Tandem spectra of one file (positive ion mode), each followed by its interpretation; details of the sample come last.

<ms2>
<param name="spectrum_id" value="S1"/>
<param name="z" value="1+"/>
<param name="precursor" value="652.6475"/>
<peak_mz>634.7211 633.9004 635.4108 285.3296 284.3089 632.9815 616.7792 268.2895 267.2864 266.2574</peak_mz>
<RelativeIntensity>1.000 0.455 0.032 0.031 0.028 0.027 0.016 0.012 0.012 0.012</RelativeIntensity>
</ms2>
Likely inorganic or metal-containing ion. RT = 64.5 min

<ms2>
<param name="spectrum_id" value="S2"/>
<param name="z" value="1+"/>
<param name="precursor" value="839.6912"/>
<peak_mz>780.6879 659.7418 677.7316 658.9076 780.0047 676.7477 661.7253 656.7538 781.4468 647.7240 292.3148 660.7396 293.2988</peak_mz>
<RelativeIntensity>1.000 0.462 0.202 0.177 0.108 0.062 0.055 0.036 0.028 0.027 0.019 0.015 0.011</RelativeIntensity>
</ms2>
The ion is C47H97N2NaO6P+. This scan alone may not settle the call. RT = 64.5 min

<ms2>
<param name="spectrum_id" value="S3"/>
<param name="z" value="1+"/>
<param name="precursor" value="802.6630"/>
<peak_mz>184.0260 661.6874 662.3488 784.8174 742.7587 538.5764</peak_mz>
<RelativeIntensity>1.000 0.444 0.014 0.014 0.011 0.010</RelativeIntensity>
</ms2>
Best ion formula, uncertain: C46H93NO7P+. This scan alone may not settle the call. Some main peaks are unassigned, so the spectrum may be mixed. RT = 64.6 min

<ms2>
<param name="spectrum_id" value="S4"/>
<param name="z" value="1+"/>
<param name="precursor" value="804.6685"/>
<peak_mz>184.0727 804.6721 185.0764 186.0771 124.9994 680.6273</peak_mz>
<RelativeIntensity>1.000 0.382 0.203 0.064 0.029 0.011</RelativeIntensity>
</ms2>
Best ion formula, uncertain: C46H93NO7P+. What was isolated is the M+2 isotope of that ion. RT = 64.7 min

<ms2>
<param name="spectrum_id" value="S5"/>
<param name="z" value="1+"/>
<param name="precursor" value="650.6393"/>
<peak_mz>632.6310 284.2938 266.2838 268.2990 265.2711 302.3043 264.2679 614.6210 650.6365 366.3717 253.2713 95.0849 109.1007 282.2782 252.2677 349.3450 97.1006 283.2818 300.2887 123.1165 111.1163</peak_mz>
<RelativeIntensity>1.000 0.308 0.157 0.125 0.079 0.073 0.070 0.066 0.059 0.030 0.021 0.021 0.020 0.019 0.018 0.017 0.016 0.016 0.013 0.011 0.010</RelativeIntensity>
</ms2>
A weak lead: Cer 42:1;O2, C42H83NO3, [M+H]+. RT = 64.7 min.
Assigned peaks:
- 264.2679 = C18H34N+
- 266.2838 = C18H36N+
- 268.2990 = C18H38N+
- 284.2938 = C18H38NO+
- 302.3043 = C18H40NO2+
- 614.6210 = C42H80NO+ loss of 2 H2O
- 632.6310 = C42H82NO2+ loss of H2O
- 650.6365 = C42H84NO3+ (precursor)

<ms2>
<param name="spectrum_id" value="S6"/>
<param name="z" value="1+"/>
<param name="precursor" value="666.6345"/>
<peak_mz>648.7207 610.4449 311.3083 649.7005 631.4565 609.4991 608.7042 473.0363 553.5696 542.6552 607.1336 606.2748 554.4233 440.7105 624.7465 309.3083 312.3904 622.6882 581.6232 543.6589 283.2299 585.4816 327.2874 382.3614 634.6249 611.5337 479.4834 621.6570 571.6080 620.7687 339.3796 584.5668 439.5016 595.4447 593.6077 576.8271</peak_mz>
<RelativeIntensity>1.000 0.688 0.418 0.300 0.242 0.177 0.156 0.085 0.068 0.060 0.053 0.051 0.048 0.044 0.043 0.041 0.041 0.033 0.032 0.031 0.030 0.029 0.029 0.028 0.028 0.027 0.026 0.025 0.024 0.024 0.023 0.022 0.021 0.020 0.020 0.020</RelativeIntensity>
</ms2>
Best ion formula, uncertain: C42H84NO4+. Some main peaks are unassigned, so the spectrum may be mixed. RT = 64.8 min

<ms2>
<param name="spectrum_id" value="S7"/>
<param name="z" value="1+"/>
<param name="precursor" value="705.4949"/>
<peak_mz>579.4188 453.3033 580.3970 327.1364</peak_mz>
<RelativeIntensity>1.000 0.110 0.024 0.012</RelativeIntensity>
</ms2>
Best ion formula, uncertain: C45H70O4P+. This scan alone may not settle the call. Some main peaks are unassigned, so the spectrum may be mixed. RT = 64.8 min

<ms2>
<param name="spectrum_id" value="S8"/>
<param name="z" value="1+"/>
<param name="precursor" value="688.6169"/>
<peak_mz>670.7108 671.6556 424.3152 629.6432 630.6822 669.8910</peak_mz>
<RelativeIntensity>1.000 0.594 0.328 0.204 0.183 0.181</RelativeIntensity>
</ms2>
Best ion formula, uncertain: C42H83NNaO4+. Another ion of the same compound would help confirm this. RT = 64.8 min

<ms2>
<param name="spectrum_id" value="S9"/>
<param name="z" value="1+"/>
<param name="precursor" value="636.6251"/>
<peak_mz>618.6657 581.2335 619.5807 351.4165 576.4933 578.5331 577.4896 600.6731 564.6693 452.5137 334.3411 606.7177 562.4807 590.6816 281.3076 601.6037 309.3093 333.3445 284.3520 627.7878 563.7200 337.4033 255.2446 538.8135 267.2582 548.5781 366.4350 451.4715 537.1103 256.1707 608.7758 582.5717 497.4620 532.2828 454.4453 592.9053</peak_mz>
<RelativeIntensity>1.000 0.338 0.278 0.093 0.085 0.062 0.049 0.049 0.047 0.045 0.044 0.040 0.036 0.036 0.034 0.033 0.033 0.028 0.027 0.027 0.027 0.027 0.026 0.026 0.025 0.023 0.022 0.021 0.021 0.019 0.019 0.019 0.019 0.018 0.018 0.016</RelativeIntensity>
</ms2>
Best ion formula, uncertain: C41H82NO3+. This scan alone may not settle the call. RT = 64.9 min

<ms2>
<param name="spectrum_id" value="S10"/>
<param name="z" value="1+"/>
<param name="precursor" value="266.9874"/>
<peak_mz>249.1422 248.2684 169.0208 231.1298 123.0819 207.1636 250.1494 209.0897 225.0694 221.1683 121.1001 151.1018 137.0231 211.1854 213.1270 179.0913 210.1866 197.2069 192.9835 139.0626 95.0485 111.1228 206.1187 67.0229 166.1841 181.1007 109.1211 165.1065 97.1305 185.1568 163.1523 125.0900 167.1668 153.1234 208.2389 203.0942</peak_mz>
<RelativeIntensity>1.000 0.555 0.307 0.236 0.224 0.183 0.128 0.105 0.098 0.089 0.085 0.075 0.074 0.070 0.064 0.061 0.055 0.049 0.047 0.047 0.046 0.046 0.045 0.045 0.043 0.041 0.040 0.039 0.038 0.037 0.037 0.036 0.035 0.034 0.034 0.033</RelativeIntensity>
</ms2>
Likely inorganic or metal-containing ion. This scan alone may not settle the call. RT = 64.9 min

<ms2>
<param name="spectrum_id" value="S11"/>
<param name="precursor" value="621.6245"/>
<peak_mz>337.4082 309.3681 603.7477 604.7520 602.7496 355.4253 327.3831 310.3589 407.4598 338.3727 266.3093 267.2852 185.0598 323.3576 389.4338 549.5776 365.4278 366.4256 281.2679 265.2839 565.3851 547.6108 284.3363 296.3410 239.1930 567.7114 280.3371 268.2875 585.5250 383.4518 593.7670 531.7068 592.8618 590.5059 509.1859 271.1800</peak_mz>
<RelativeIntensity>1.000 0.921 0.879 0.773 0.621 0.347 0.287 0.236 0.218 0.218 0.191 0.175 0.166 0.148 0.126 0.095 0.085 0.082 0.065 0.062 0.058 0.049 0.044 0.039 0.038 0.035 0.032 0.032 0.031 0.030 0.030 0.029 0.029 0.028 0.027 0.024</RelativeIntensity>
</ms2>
The ion is C40H81N2O2+. This scan alone may not settle the call. Some main peaks are unassigned, so the spectrum may be mixed. RT = 65.0 min

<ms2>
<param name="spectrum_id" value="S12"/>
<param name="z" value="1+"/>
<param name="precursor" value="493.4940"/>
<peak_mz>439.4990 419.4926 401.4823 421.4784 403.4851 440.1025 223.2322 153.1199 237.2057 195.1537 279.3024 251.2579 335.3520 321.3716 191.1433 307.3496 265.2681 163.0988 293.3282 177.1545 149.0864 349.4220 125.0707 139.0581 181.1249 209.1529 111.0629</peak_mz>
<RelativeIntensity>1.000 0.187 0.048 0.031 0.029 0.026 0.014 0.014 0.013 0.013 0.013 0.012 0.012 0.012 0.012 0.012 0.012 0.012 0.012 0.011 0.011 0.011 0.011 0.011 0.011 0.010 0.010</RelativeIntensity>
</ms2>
Best ion formula, uncertain: C33H65O2+. This scan alone may not settle the call. Some main peaks are unassigned, so the spectrum may be mixed. RT = 65.0 min

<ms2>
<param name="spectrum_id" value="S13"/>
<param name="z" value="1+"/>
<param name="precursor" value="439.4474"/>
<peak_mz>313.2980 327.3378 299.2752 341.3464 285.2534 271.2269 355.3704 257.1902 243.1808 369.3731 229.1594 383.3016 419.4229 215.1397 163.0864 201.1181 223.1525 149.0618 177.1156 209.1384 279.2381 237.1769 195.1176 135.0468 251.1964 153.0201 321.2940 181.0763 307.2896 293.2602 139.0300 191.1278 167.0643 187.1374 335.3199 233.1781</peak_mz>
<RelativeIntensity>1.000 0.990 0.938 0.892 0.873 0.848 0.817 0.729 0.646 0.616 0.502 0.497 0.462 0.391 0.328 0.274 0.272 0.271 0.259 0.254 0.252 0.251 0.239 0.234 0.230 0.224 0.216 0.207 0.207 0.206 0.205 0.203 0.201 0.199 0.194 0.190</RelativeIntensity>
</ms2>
Best ion formula, uncertain: C29H59O2+. This scan alone may not settle the call. Some main peaks are unassigned, so the spectrum may be mixed. RT = 65.0 min

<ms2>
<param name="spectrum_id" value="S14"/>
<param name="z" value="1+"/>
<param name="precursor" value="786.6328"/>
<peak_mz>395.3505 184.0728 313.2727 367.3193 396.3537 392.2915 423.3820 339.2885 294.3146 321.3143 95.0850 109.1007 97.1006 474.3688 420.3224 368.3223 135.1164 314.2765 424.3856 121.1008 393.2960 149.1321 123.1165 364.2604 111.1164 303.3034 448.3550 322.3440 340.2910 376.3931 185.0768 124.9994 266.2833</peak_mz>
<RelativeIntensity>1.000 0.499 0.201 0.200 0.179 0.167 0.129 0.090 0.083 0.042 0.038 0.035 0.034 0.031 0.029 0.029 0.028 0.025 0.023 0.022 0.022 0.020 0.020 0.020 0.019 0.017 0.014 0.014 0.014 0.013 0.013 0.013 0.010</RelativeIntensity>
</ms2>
A weak lead: PE O-40:2, C45H88NO7P, [M+H]+. RT = 65.1 min.
Assigned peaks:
- 184.0728 = C5H15NO4P+
- 294.3146 = C20H40N+
- 313.2727 = C19H37O3+
- 321.3143 = C22H41O+
- 339.2885 = C21H39O3+
- 367.3193 = C23H43O3+
- 392.2915 = C20H43NO4P+
- 395.3505 = C25H47O3+
- 423.3820 = C27H51O3+

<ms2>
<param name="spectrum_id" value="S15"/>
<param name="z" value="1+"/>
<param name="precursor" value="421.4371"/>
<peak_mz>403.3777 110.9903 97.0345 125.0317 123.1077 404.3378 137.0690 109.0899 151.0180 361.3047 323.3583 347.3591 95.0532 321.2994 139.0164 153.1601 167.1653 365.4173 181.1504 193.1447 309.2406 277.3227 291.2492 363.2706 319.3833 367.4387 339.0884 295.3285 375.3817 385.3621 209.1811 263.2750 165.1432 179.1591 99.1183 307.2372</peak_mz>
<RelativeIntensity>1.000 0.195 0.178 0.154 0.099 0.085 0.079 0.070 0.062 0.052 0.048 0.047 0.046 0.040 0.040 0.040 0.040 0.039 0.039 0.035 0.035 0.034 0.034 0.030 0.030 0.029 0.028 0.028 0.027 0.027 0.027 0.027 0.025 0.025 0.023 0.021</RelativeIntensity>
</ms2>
The ion is C29H57O+. This scan alone may not settle the call. Some main peaks are unassigned, so the spectrum may be mixed. RT = 65.1 min

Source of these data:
Species: Homo sapiens
Instrument: LTQ Orbitrap Velos
This injection: treatment: icMERS-CoV infection; material: Calu-3 2B4 cells; method: lipidomics, positive mode; time: 18 hours
Data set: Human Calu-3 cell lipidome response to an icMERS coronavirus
